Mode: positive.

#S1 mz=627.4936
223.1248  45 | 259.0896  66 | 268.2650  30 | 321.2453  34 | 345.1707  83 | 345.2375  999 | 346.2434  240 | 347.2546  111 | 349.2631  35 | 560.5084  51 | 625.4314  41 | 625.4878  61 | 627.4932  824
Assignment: Ion C38H68NaO5+, likely [M+Na]+ of C38H68O5; structure open. Estimated probability 0.70. Elutes at 589 s.

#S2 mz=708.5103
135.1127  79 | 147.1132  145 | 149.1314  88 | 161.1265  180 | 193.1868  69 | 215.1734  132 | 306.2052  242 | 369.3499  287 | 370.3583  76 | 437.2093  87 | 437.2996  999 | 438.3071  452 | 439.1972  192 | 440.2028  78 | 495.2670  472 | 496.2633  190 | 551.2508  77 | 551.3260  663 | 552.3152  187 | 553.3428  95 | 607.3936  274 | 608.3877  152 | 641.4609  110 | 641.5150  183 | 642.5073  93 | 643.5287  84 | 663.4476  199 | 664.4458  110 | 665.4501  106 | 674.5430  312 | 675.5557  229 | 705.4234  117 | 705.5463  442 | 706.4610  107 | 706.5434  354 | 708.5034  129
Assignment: Precursor loses C2H7N to 663.4476. Fragments with one fitting formula: 149.1314 C11H17+. Elutes at 590 s.

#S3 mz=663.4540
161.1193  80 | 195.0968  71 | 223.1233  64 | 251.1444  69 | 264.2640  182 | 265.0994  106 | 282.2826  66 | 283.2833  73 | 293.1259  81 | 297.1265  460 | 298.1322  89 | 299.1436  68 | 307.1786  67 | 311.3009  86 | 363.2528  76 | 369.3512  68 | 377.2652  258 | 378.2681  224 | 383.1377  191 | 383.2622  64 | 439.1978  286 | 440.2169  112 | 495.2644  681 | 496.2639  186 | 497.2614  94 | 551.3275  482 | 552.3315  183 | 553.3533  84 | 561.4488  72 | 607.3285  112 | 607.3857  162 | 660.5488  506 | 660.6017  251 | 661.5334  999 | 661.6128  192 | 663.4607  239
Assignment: Precursor loses C4H8 to 607.3857. Ion formula probably C42H64O4P+. Likely class: Organic phosphoric acids and derivatives. Estimated probability 0.80. Elutes at 591 s.

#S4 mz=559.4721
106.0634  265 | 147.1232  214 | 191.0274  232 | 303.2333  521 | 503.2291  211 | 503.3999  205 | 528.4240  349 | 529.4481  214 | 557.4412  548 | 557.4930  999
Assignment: Precursor loses CH5N to 528.4240. Fragments with one fitting formula: 147.1232 C5H15N4O+. Elutes at 591 s.

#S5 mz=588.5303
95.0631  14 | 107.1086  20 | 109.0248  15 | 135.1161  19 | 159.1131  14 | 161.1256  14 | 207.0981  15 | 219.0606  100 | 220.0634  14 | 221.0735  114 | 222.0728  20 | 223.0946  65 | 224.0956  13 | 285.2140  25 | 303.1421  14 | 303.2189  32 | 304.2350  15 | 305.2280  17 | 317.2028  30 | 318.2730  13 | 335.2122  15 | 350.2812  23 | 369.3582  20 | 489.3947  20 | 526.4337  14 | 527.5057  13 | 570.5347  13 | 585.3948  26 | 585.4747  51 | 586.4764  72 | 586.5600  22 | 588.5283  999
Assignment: Ion formula probably C38H70NO3+. This scan alone may not settle the call. Elutes at 592 s.

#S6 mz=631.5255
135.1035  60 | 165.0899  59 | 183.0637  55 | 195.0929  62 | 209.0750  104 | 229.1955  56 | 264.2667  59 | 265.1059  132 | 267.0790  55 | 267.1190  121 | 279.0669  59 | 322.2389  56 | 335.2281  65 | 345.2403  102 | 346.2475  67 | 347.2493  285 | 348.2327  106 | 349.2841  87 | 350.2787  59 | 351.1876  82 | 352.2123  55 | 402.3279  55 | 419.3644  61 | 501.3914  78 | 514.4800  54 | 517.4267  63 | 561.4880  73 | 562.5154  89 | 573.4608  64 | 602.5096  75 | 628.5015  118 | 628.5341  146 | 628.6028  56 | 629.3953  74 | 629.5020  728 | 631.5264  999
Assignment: Likely inorganic or metal-containing ion. This scan alone may not settle the call. Estimated probability 0.78. Elutes at 597 s.

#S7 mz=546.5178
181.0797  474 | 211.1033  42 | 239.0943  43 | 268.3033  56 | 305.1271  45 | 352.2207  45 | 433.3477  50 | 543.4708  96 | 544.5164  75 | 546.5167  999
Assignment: The ion is C34H69NNaO2+. Another ion of the same compound would help confirm this. Elutes at 604 s.

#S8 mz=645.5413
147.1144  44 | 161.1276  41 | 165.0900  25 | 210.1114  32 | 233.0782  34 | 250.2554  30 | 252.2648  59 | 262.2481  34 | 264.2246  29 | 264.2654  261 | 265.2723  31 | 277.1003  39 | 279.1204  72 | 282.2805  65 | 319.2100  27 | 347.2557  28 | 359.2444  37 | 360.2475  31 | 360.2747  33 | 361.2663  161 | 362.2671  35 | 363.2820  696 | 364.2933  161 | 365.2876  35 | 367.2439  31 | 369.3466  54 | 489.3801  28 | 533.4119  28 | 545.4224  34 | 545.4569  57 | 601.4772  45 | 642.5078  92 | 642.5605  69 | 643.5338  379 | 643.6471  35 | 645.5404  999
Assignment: Ion formula probably C41H73O5+. Estimated probability 0.56. Elutes at 605 s.

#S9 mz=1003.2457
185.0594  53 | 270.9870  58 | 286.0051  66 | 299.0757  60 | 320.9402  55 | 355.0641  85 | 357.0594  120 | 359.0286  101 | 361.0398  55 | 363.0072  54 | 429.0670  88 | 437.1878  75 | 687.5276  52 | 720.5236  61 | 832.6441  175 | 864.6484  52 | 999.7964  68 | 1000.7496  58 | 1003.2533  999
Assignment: Likely siloxane background ion. This scan alone may not settle the call. Estimated probability 0.93. Elutes at 610 s.

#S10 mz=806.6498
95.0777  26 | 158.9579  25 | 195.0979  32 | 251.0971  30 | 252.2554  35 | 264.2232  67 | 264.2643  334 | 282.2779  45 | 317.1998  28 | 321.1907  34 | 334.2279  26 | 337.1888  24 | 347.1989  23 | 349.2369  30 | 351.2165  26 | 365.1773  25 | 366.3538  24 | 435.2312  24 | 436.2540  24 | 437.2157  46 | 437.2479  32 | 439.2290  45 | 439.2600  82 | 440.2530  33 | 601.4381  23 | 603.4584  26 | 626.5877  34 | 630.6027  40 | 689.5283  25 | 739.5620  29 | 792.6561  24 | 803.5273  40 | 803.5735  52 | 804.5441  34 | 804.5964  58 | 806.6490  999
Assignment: Tentatively the lipid HexCer 42:4;O2 (C48H87NO8, [M+H]+). Estimated probability 0.56. Elutes at 615 s.

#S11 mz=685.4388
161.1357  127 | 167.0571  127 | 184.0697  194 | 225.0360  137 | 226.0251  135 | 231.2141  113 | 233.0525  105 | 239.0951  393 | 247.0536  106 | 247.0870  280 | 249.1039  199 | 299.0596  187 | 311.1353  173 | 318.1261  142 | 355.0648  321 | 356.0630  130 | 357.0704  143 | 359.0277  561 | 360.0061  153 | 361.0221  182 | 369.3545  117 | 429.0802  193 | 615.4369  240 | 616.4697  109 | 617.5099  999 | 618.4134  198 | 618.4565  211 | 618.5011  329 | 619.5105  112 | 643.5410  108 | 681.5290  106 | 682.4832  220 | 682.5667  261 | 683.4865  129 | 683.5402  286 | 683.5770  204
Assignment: Likely siloxane background ion. This scan alone may not settle the call. Estimated probability 0.93. Elutes at 616 s.

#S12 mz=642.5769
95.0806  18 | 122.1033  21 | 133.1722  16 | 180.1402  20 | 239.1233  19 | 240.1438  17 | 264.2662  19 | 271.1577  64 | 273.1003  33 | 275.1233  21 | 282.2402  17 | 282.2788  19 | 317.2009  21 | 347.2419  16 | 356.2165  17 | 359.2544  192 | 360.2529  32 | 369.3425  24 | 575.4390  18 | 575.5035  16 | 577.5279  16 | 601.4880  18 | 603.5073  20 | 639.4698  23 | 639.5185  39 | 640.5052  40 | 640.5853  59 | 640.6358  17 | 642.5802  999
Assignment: Ion formula probably C42H76NO3+. This scan alone may not settle the call. Elutes at 632 s.

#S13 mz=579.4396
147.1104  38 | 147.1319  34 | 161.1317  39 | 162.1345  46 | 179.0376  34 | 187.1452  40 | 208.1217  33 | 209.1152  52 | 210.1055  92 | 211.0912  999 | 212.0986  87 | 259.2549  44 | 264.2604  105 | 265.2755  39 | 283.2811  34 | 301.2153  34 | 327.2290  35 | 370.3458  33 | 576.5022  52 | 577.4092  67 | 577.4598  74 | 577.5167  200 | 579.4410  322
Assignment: Ion C36H60NaO4+, likely [M+Na]+ of C36H60O4; structure open. Likely class: Steroids and steroid derivatives. This scan alone may not settle the call. Estimated probability 0.75. Elutes at 632 s.
Structure candidates for C36H60O4 [M+Na]+, most likely first: 0.33 CC(C)CCCC(C)C1CCC2C3CC=C4CC(OC(=O)CCCCCCCC(=O)O)CCC4(C)C3CCC12C; 0.05 COC(=O)CC(CC(C)C)C(=O)OC1CCC2(C)C(=CCC3C2CCC2(C)C(C(C)CCCC(C)C)CCC32)C1; 0.62 other

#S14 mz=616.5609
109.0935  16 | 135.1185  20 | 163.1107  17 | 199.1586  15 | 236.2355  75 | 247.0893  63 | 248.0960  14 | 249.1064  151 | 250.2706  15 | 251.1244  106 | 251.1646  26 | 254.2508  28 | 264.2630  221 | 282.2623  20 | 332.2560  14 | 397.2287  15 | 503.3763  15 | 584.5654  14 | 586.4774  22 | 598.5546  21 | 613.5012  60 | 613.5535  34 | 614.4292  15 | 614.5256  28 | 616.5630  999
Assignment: Ion formula probably C40H74NO3+. This scan alone may not settle the call. Elutes at 634 s.

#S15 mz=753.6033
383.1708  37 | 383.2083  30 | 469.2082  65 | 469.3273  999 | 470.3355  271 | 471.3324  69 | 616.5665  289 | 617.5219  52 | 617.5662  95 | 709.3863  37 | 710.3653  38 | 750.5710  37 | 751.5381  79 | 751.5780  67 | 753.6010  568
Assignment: Ion formula probably C48H81O6+. Estimated probability 0.54. Elutes at 634 s.

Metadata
Source given for the study: animalia
Acquired on: maXis
Preparation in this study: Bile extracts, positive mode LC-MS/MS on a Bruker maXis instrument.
Method: positive mode LC-MS/MS, maXis
Material: bile
Project: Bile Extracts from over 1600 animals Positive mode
